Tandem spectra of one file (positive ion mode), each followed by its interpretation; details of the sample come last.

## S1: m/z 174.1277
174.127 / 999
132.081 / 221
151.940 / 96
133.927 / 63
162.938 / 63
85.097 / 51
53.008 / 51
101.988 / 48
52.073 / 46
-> Ion C12H16N+, likely [M+H]+ of C12H15N; structure open. Retention 479 s.

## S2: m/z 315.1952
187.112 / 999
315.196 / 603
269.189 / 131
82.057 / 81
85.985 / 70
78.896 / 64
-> [M+H]+ of C20H26O3; best candidate, uncertain: CC(C)c1ccc2c(c1)C(=O)CC1C(C)(C(=O)O)CCCC21C. Class: Prenol lipids. Retention 494 s.
Ranked candidates for C20H26O3 [M+H]+: 0.58 CC(C)c1ccc2c(c1)C(=O)CC1C(C)(C(=O)O)CCCC21C; 0.04 CCc1c(C)ccc2c1C(=O)CC1C(C)(C(=O)O)CCCC21C; 0.38 none of these
Peak formulas, by exact mass: 315.196 = C20H27O3+ precursor; 187.112 = C13H15O+

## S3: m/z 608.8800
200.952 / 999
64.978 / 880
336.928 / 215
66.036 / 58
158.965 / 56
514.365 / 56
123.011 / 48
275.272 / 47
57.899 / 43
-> Likely inorganic or metal-containing ion. Retention 488 s.

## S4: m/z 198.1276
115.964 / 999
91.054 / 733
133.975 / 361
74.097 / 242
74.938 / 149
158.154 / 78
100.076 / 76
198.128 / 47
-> Ion formula C14H16N+; adduct and structure open. Much of the strong signal is not assigned to this ion. Retention 476 s.

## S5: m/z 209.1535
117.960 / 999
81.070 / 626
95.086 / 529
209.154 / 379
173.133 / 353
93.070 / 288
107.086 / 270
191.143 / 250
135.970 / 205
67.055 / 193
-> Ion formula C13H21O2+; adduct and structure open. Retention 491 s.
Peak formulas, by exact mass: 209.154 = C13H21O2+ precursor; 191.143 = C13H19O+ loss of H2O; 173.133 = C13H17+ loss of 2 H2O; 107.086 = C8H11+; 95.086 = C7H11+; 93.070 = C7H9+; 81.070 = C6H9+; 67.055 = C5H7+

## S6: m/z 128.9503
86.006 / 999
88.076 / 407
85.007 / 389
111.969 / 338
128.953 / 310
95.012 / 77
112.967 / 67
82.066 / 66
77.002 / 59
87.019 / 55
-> No annotation. Retention 463 s.

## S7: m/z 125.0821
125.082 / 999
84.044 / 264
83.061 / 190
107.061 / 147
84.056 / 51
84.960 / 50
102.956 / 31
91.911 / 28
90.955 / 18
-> Tentative composition C5H9N4+. Retention 500 s.

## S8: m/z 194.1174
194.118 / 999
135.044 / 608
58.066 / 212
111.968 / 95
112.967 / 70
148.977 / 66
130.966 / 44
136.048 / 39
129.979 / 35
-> Ion C11H16NO2+, likely [M]+ of C11H16NO2; structure open. Retention 501 s.
Ranked candidates for C11H16NO2 [M]+: 0.53 (4-carboxyphenyl)methyl-trimethylazanium, C[N+](C)(C)Cc1ccc(C(=O)O)cc1; 0.47 none of these
Peak formulas, by exact mass: 194.118 = C11H16NO2+ precursor; 135.044 = C8H7O2+ loss of C3H9N; 58.066 = C3H8N+

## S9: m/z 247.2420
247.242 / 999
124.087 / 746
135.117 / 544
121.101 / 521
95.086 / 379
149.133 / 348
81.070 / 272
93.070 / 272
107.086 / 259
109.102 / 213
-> Ion formula C18H31+; adduct and structure open. Retention 479 s.
Peak formulas, by exact mass: 247.242 = C18H31+ precursor; 149.133 = C11H17+ loss of C7H14; 135.117 = C10H15+; 121.101 = C9H13+; 109.102 = C8H13+; 107.086 = C8H11+; 95.086 = C7H11+; 93.070 = C7H9+; 81.070 = C6H9+

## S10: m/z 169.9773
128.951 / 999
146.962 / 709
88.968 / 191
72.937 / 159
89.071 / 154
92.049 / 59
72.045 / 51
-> Likely inorganic or metal-containing ion. Retention 488 s.

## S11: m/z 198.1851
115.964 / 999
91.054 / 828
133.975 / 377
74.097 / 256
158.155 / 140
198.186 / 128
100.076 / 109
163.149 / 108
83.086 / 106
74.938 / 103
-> Ion formula C12H24NO+; adduct and structure open. This scan alone may not settle the call. Retention 499 s.
Peak formulas, by exact mass: 198.186 = C12H24NO+ precursor; 163.149 = C12H19+ loss of H2O + NH3; 158.155 = C9H20NO+ loss of C3H4; 100.076 = C5H10NO+ loss of C7H14; 91.054 = C7H7+; 83.086 = C6H11+; 74.097 = C4H12N+

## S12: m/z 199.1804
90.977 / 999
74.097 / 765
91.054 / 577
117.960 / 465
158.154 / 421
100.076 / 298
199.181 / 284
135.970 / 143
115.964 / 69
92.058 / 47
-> Tentative composition C11H23N2O+. Retention 479 s.
Peak formulas, by exact mass: 199.181 = C11H23N2O+ precursor; 158.154 = C9H20NO+ loss of C2H3N; 100.076 = C5H10NO+ loss of C6H13N; 91.054 = C7H7+; 74.097 = C4H12N+

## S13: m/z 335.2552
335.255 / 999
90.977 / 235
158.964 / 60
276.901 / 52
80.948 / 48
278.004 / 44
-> Ion formula C19H36NaO3+; adduct and structure open. Another ion of the same compound would help confirm this. Retention 487 s.

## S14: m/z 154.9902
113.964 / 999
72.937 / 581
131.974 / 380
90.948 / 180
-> Likely inorganic or metal-containing ion. Retention 462 s.

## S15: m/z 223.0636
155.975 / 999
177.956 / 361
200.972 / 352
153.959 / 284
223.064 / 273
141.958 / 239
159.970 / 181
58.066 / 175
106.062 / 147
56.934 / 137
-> Likely inorganic or metal-containing ion. Retention 497 s.

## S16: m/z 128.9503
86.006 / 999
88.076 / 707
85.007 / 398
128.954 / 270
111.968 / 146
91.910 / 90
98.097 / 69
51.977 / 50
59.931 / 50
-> Tentative composition C2H3Cl2O2+. Much of the strong signal is not assigned to this ion. Retention 497 s.

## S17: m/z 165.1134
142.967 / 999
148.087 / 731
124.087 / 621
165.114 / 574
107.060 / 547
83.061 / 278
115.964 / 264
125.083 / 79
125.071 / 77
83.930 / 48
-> Tentative composition C8H13N4+. Retention 500 s.
Peak formulas, by exact mass: 165.114 = C8H13N4+ precursor; 148.087 = C8H10N3+ loss of NH3; 125.083 = C5H9N4+ loss of C3H4; 124.087 = C6H10N3+ loss of C2H3N; 107.060 = C6H7N2+ loss of C2H6N2; 83.061 = C4H7N2+ loss of C4H6N2

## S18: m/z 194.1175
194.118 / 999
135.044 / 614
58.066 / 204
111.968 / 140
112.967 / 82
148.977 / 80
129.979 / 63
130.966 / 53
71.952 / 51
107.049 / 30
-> Ion C11H16NO2+, likely [M]+ of C11H16NO2; structure open. Retention 471 s.
Ranked candidates for C11H16NO2 [M]+: 0.53 (4-carboxyphenyl)methyl-trimethylazanium, C[N+](C)(C)Cc1ccc(C(=O)O)cc1; 0.47 none of these
Peak formulas, by exact mass: 194.118 = C11H16NO2+ precursor; 135.044 = C8H7O2+ loss of C3H9N; 107.049 = C7H7O+ loss of C4H9NO; 58.066 = C3H8N+

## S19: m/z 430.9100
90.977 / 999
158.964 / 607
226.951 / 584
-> Likely inorganic or metal-containing ion. Retention 502 s.

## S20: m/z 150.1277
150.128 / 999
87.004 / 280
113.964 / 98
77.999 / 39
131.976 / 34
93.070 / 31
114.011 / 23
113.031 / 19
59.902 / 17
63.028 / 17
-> Tentative composition C10H16N+. Retention 481 s.

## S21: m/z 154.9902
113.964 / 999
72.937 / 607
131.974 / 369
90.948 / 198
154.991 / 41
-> Likely inorganic or metal-containing ion. Retention 493 s.

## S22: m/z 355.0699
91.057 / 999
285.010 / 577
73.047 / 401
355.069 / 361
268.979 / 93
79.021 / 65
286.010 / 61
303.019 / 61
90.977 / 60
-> Likely siloxane background ion. Retention 496 s.

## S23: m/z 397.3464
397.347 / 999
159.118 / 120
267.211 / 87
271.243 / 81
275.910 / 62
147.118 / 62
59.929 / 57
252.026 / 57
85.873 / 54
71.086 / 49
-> Tentative composition C28H45O+. Retention 499 s.
Ranked candidates for C28H44O [M+H]+: 0.40 Lichesterol, CC(C)C(C)C=CC(C)C1CCC2C3=C(CCC21C)C1(C)CCC(O)CC1=CC3; 0.09 C=C(C=CC(C)C1CCC2C3CC=C4CC(O)CCC4(C)C3CCC12C)C(C)C; 0.04 C=C(C)C(C=CCC1CCC2C3CC=C4CC(O)CCC4(C)C3CCC12C)CC; 0.47 none of these
Peak formulas, by exact mass: 397.347 = C28H45O+ precursor; 271.243 = C20H31+; 267.211 = C20H27+; 159.118 = C12H15+; 147.118 = C11H15+; 71.086 = C5H11+

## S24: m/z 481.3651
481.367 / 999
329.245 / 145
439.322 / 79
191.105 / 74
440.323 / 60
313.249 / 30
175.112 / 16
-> Tentative composition C30H50NaO3+. Retention 462 s.
Peak formulas, by exact mass: 481.367 = C30H50NaO3+ precursor; 329.245 = C20H34NaO2+; 191.105 = C10H16NaO2+; 175.112 = C12H15O+

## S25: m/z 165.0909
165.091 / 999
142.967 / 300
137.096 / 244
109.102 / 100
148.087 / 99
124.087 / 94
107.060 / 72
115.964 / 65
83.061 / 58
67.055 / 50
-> Ion formula C10H13O2+; adduct and structure open. Retention 460 s.

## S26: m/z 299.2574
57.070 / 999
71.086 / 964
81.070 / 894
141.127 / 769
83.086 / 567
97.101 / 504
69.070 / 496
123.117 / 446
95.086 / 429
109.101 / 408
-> Ion C18H35O3+, likely [M+H]+ of C18H34O3; structure open. Class: Fatty Acyls. Retention 489 s.
Ranked candidates for C18H34O3 [M+H]+: 0.30 9-Oxooctadecanoic acid, CCCCCCCCCC(=O)CCCCCCCC(=O)O; 0.05 10-Oxooctadecanoic acid, CCCCCCCCC(=O)CCCCCCCCC(=O)O; 0.04 FA 18:1+1O, CCCCCCCCC1OC1CCCCCCCC(=O)O; 0.61 none of these
Peak formulas, by exact mass: 141.127 = C9H17O+; 123.117 = C9H15+; 109.101 = C8H13+; 97.101 = C7H13+; 95.086 = C7H11+; 83.086 = C6H11+; 81.070 = C6H9+; 71.086 = C5H11+; 69.070 = C5H9+; 57.070 = C4H9+

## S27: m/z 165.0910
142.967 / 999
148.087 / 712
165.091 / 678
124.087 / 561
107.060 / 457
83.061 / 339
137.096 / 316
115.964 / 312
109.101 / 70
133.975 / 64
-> Ion C10H13O2+, likely [M+H]+ of C10H12O2; structure open. Retention 495 s.

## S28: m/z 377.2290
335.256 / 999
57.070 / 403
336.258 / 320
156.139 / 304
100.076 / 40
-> By mass alone: 156.139 C9H18NO+, 57.070 C4H9+. Retention 489 s.

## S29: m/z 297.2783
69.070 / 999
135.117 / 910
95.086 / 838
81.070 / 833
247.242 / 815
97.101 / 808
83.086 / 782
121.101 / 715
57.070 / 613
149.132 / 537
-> Tentatively the lipid FA 18:1 methyl ester (C19H36O2, [M+H]+). Retention 478 s.
Peak formulas, by exact mass: 247.242 = C18H31+ loss of CH6O2; 149.132 = C11H17+; 135.117 = C10H15+; 121.101 = C9H13+; 97.101 = C7H13+; 95.086 = C7H11+; 83.086 = C6H11+; 81.070 = C6H9+; 69.070 = C5H9+; 57.070 = C4H9+

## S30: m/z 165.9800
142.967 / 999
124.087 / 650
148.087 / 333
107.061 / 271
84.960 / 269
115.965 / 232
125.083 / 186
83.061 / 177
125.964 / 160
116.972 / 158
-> Likely inorganic or metal-containing ion. This scan alone may not settle the call. Retention 490 s.

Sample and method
Species: Rattus norvegicus
Mass spectrometer: Q Exactive
Preparation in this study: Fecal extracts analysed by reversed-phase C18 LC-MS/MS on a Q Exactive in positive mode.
Material: feces
Setting: chronic disruption of rhythms
Treatment: control diet
Project: ONR Primary - Rat - fecal
MassIVE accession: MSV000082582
